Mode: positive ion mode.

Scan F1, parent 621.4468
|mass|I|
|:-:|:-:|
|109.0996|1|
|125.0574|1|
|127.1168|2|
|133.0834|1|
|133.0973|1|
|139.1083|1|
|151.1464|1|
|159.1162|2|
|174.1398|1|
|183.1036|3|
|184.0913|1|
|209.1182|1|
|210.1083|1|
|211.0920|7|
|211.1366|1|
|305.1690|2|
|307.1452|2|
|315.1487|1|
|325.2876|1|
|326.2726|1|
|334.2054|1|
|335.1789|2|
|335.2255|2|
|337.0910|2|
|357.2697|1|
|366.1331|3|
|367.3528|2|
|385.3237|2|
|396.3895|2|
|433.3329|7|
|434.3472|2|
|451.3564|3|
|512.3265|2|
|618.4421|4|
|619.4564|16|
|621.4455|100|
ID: Tentative composition C38H62NaO5+. This ion alone may not settle the call. Eluted at 10.9 min.

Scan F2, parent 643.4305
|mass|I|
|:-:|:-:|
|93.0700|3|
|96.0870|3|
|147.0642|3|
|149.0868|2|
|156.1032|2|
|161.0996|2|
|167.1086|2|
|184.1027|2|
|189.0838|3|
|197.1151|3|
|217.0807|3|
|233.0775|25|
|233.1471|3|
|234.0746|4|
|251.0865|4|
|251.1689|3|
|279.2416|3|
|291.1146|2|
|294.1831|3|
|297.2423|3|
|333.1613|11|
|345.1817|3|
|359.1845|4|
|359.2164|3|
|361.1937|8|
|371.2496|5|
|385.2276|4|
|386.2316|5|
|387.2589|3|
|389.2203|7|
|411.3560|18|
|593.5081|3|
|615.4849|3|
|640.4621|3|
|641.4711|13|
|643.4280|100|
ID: By mass alone: 93.0700 C7H9+. No confident formula. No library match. Eluted at 10.9 min.

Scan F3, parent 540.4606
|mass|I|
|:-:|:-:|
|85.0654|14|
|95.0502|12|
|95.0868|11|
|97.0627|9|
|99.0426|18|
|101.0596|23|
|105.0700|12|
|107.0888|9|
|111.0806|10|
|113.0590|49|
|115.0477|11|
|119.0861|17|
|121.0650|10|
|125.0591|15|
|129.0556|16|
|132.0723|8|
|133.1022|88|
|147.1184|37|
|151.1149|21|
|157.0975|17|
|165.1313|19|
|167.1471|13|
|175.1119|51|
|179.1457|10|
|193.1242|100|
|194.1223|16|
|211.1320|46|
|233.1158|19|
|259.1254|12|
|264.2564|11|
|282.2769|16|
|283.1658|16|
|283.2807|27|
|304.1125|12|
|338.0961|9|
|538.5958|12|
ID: Tentative composition C32H62NO5+. This ion alone may not settle the call. Eluted at 11.0 min.

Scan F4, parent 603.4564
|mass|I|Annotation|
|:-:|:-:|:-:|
|115.0697|5||
|117.0913|17|C6H13O2+|
|175.1318|8|C9H19O3+|
|218.0504|4||
|218.1229|4||
|227.1974|18||
|233.1703|5||
|281.2440|8|C16H34NaO2+|
|283.2636|6|C18H35O2+|
|288.0928|4||
|313.1987|4||
|317.1701|53|C17H26NaO4+|
|318.1756|16||
|319.1860|100|C17H28NaO4+|
|320.1939|16||
|331.2089|6||
|337.1015|6||
|347.2156|4||
|365.1316|7||
|366.1371|5||
|371.2281|4||
|389.2500|11||
|409.2566|9||
|412.3496|5||
|412.3808|6||
|445.2802|5||
|447.2894|14||
|448.2925|5||
|503.3078|5||
|505.3256|22||
|506.3419|4||
|563.3748|19||
|564.3788|5||
|600.4608|4||
|601.4362|32||
|603.4554|54|precursor|
ID: Tentative composition C35H64NaO6+. Eluted at 11.0 min.
Chance of each structure for C35H64O6 [M+Na]+: Giganin, CCCCCCCCCCCCCCC(O)C(O)CCC=CCCC(O)CCCCCC(O)CC1=CC(C)OC1=O, p=0.10 | Murisolin, CCCCCCCCCCCCC(O)C1CCC(C(O)CCCCCCCCCCC(O)CC2=CC(C)OC2=O)O1, p=0.05 | CCCCCCCCCCCCCCC(O)C1CC(O)C(CCCCCCCCCC(O)CC2=CC(C)OC2=O)O1, p=0.04 | Corossoline, CCCCCCCCCCCCC(O)C1CCC(C(O)CCCCC(O)CCCCCCCC2=CC(C)OC2=O)O1, p=0.04 | Longifolicin, CCCCCCCCCCCCCCC(O)C1CCC(C(O)CCC(O)CCCCCCCC2=CC(C)OC2=O)O1, p=0.03 | something else, p=0.74

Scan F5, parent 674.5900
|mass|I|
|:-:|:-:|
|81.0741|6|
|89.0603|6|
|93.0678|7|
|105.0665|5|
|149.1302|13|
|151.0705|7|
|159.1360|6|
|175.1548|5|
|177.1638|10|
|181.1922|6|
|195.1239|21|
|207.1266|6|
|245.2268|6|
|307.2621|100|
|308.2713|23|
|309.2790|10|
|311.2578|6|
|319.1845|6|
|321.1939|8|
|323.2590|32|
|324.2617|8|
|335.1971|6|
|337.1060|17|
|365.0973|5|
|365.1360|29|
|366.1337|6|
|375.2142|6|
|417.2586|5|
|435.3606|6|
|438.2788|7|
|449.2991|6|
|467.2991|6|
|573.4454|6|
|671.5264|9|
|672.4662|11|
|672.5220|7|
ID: Candidate ion formulas, none certain: C39H80NO7+ (score 0.61, explains 59%). If C39H80NO7+: peaks explained: 311.2578 C19H35O3+, 309.2790 C20H37O2+, 307.2621 C20H35O2+, 245.2268 C18H29+, 177.1638 C13H21+. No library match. Eluted at 11.0 min.

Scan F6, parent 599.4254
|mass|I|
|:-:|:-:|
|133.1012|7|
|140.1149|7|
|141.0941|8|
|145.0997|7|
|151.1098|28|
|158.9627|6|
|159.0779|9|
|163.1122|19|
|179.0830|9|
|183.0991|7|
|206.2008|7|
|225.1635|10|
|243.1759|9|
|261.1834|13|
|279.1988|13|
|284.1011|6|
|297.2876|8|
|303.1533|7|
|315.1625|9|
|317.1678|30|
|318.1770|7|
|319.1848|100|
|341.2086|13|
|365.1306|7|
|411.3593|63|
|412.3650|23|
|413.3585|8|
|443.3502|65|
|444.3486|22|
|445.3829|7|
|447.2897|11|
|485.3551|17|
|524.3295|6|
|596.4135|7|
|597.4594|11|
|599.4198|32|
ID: By mass alone: 133.1012 C10H13+. No confident formula. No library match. Eluted at 11.1 min.

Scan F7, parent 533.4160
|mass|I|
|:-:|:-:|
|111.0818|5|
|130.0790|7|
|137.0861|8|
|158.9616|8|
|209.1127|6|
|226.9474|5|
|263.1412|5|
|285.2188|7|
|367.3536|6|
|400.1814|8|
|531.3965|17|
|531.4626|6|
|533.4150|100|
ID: Tentative composition C31H58NaO5+. This ion alone may not settle the call. Eluted at 11.1 min.

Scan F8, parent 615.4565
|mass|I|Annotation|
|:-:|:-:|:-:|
|139.1116|5|C9H15O+|
|141.0908|6|C8H13O2+|
|145.0993|11||
|159.1194|4||
|165.1257|4||
|167.1144|6||
|171.1156|4|C13H15+|
|213.1619|10||
|221.1238|4||
|235.1291|5|C12H20NaO3+|
|250.2559|5||
|307.2663|9||
|309.2691|4||
|311.2057|5||
|311.2920|7|C20H39O2+|
|315.1692|4||
|317.1705|100|C17H26NaO4+|
|317.2054|14||
|318.1732|22||
|331.1975|7||
|333.2022|6|C18H30NaO4+|
|334.2018|5||
|337.1129|5||
|340.2643|5||
|360.2303|4||
|361.2409|5||
|387.3718|4||
|395.3655|32||
|395.4146|5||
|396.3730|6||
|402.2110|5||
|612.4162|6||
|612.4893|23||
|613.4574|9||
|613.4899|7||
|615.4620|25||
ID: Tentative composition C36H64NaO6+. Eluted at 11.1 min.

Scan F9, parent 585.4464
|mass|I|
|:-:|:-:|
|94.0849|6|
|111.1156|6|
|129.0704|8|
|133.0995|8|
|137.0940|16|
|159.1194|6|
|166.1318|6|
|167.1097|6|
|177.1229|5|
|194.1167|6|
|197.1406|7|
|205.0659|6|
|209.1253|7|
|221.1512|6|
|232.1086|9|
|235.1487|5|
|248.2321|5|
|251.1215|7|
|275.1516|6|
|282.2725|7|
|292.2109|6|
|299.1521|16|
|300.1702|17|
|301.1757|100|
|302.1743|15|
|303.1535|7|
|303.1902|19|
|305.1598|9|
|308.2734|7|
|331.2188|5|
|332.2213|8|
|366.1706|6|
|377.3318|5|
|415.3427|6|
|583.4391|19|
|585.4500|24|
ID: Tentative composition C37H61O5+. A better scan would help confirm this. Much of the strong signal is not assigned to this ion. Eluted at 11.2 min.

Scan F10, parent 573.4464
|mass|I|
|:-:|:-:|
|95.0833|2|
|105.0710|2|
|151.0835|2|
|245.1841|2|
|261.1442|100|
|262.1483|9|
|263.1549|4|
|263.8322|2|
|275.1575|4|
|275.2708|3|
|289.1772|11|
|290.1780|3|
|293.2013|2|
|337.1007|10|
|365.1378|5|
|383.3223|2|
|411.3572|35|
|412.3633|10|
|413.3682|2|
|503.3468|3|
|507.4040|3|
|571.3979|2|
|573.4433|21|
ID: Tentative composition C36H61O5+. A better scan would help confirm this. Much of the strong signal is not assigned to this ion. Eluted at 11.2 min.

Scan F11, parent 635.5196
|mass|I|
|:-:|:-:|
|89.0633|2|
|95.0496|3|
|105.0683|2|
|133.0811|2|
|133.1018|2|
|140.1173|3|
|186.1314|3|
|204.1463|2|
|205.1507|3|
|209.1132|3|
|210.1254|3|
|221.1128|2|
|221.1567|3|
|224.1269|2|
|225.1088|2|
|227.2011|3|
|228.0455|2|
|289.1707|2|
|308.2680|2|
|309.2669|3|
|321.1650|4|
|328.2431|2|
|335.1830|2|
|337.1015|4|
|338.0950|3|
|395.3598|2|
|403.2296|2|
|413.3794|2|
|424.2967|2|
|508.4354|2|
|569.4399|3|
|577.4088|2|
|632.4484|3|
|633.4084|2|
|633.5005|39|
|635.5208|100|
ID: By mass alone: 140.1173 C7H14N3+, 95.0496 C6H7O+. No confident formula. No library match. Eluted at 11.2 min.

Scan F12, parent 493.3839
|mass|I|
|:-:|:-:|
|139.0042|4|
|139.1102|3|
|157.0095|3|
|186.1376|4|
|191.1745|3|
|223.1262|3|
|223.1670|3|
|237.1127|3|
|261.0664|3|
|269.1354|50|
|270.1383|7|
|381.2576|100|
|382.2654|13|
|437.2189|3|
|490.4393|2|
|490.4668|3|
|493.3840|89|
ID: Tentative composition C28H54NaO5+. A better scan would help confirm this. Eluted at 11.2 min.

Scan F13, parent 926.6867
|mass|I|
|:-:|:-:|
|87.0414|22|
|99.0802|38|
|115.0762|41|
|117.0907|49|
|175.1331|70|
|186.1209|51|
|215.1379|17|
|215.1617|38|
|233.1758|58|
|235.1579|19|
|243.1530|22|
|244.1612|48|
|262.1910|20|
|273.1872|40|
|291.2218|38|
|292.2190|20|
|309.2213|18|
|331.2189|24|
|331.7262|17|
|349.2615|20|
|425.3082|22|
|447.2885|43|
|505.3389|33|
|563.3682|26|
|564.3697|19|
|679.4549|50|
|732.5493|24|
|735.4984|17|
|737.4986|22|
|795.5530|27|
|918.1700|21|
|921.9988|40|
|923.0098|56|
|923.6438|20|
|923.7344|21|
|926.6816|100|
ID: By mass alone: 117.0907 C6H13O2+, 99.0802 C6H11O+. No confident formula. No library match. Eluted at 11.2 min.

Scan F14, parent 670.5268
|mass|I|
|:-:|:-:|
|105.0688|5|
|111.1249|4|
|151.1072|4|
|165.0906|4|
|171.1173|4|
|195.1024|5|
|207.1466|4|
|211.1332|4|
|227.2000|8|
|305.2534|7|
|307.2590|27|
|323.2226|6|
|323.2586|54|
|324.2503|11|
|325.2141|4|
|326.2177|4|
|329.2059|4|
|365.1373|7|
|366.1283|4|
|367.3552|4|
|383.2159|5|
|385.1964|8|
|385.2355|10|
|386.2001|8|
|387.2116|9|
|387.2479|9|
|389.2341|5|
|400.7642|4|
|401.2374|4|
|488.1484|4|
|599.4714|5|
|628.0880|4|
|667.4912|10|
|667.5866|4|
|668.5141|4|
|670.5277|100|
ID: By mass alone: 151.1072 C5H15N2O3+, 105.0688 C8H9+. No confident formula. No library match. Eluted at 11.2 min.

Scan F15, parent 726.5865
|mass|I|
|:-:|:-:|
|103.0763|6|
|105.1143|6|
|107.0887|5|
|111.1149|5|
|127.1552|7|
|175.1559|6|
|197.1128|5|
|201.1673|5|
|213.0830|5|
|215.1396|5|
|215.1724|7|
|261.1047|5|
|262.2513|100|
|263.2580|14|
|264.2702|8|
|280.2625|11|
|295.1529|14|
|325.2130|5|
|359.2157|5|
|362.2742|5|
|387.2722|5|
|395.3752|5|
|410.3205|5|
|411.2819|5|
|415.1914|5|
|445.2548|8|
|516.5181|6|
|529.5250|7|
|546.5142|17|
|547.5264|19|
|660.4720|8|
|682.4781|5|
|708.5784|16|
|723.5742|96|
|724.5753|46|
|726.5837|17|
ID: C42H80NO8+; most likely C42H79NO8 as [M+H]+. No structure assigned. Eluted at 11.3 min.

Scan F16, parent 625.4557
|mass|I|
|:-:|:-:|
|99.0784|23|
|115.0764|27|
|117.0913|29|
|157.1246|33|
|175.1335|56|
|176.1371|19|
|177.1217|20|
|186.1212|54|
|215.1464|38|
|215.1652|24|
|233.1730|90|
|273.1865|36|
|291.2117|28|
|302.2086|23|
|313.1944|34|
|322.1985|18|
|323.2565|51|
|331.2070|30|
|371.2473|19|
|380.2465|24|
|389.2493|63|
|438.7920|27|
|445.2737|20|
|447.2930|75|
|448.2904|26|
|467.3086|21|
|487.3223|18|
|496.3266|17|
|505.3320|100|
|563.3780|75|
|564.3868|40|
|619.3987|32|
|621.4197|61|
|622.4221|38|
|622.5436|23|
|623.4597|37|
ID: By mass alone: 117.0913 C6H13O2+. No confident formula. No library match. Eluted at 11.3 min.

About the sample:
Organism: Homo sapiens
Acquired on: maXis
Study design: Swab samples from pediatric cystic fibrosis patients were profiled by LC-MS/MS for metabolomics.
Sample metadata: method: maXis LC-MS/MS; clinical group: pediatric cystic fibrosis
Study: Pediatric CF samples
Keywords: Cystic fibrosis, pediatric
